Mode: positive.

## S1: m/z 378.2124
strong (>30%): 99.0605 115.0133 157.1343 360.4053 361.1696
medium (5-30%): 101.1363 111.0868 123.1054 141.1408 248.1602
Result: By mass alone: 157.1343 C8H17N2O+. Formula: undetermined. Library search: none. Elutes at 9.3 min.

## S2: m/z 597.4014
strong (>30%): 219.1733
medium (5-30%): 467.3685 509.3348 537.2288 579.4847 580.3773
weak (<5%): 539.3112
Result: Best ion formula, uncertain: C34H53N4O5+. Elutes at 9.4 min.
Peaks:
- m/z 219.1733 C13H21N3+•
- m/z 580.3773 C34H50N3O5+ (NH3 lost)

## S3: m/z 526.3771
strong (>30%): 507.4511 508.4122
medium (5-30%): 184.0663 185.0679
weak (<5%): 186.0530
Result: Best ion formula, uncertain: C26H55NO7P+. The selected precursor is its M+2 isotope peak. Elutes at 9.2 min.

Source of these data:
Instrument: LTQ Velos ETD
Study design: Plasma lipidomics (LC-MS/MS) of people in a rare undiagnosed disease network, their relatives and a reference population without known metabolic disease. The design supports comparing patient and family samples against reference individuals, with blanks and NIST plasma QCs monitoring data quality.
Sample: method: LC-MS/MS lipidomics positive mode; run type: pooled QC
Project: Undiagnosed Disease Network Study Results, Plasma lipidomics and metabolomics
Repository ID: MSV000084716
